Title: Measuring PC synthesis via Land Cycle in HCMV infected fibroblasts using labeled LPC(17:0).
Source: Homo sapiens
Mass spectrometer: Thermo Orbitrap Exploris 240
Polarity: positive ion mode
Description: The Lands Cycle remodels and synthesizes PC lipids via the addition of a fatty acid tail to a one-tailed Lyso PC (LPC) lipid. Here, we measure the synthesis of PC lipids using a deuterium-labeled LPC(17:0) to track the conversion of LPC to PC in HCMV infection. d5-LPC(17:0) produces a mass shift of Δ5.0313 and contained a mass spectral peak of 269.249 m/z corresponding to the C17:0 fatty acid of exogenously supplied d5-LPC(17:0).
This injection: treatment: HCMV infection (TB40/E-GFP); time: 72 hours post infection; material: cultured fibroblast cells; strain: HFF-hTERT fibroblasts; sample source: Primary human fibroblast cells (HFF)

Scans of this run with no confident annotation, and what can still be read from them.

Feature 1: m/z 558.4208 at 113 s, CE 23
117.0911  100 C6H13O2+
59.0491  72 C3H7O+
175.1327  66 C9H19O3+
233.1749  35 C12H25O4+
512.9507  21
291.2172  19 C15H31O5+
115.0754  13 C6H11O2+
541.3972  9
335.6611  8
228.9670  7
Which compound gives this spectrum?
[M+NH4]+ of C27H56O10, probably PPG (9), CC(O)COC(C)COC(C)COC(C)COC(C)COC(C)COC(C)COC(C)COC(C)CO.
Possible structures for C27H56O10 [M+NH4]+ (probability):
- 86% PPG (9), CC(O)COC(C)COC(C)COC(C)COC(C)COC(C)COC(C)COC(C)COC(C)CO
- 14% not listed

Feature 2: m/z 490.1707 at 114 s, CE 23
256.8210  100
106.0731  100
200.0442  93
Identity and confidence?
Tentative composition C24H28NO10+. This ion alone may not settle the call.

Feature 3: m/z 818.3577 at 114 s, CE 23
113.0596  100 C6H9O2+
729.3099  12 C38H49O14+ (loss of C3H7NO2)
173.0961  9 C12H13O+
403.1769  4
305.1534  3
421.1852  3
599.2448  3
513.4932  2
310.6913  2
144.8339  2
What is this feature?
Tentative composition C41H56NO16+.

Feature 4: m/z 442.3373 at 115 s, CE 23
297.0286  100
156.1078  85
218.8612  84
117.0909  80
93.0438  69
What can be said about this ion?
Tentative composition C21H48NO8+. A better scan would help confirm this.

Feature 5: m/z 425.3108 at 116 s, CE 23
59.0492  100 C3H7O+
117.0910  80 C6H13O2+
175.1324  26 C9H19O3+
409.7783  18
115.0754  14 C6H11O2+
84.9408  13
198.9128  13
409.4861  13
319.3576  13
Best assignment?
[M+H]+ of C21H44O8, probably PPG (7), CC(O)COC(C)COC(C)COC(C)COC(C)COC(C)COC(C)CO.
Possible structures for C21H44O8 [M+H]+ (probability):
- 87% PPG (7), CC(O)COC(C)COC(C)COC(C)COC(C)COC(C)COC(C)CO
- 13% not listed

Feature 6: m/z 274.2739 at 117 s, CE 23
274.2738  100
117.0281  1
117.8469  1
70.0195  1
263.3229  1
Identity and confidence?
Tentative composition C16H36NO2+.

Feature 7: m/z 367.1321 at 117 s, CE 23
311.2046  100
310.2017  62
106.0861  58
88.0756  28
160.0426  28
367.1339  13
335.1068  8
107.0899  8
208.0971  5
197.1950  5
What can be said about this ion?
The ion is C17H23N2O5S+. A better scan would help confirm this. The spectrum may be mixed.

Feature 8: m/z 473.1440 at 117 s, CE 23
473.1439  100 C24H25O10+ (precursor)
429.1177  15 C22H21O9+ (loss of C2H4O)
385.0916  10 C20H17O8+ (loss of C4H8O2)
403.1027  2 C20H19O9+ (loss of C4H6O)
193.0496  1 C10H9O4+
57.0249  1
146.0030  1
315.2690  1
54.0331  1
77.9670  1
Which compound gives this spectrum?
[M+H]+ of C24H24O10; a weak lead is O=C1OCCOCCOC(=O)c2cccc(c2)C(=O)OCCOCCOC(=O)c2cccc1c2 or something close to it.
Possible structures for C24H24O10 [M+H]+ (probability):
- 30% O=C1OCCOCCOC(=O)c2ccc(cc2)C(=O)OCCOCCOC(=O)c2ccc1cc2
- 26% O=C1OCCOCCOC(=O)c2cccc(c2)C(=O)OCCOCCOC(=O)c2cccc1c2
- 5% O=C1OCCOCCOC(=O)c2ccccc2C(=O)OCCOCCOC(=O)c2ccccc21
- 39% not listed

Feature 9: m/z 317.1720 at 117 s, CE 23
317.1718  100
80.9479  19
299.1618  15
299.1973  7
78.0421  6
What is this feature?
Tentative composition C17H26NaO4+. This ion alone may not settle the call.

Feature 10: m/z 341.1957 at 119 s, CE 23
341.1940  100 C18H29O6+ (precursor)
267.1231  62 C14H19O5+ (loss of C4H10O)
99.0806  48 C6H11O+
171.1017  27 C9H15O3+
173.0963  25 C12H13O+
285.1338  19 C14H21O6+ (loss of C4H8)
87.9958  18
60.9191  17
80.9478  17
145.0042  16
Best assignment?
Tentative composition C18H29O6+. This ion alone may not settle the call.

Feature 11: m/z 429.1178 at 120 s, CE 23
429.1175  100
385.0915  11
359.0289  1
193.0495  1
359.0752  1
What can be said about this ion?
Reads as siloxane background ion. A better scan would help confirm this.

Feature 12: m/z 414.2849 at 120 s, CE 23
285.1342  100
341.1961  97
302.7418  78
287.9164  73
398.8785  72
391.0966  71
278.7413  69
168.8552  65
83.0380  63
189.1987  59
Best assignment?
Tentative composition C22H40NO6+. This ion alone may not settle the call. Much of the strong signal is not assigned to this ion.

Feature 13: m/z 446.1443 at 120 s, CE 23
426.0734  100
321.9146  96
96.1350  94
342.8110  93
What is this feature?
Tentative composition C22H24NO9+. This ion alone may not settle the call.

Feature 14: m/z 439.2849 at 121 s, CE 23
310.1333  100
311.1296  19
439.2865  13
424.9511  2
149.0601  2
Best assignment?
Tentative formulas, best first: C29H35N4+ (score 0.21, explains 65%).

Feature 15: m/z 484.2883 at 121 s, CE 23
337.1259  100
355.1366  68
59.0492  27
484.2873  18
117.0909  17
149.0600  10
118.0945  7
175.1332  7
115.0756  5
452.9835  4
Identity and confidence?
No confident match or formula.
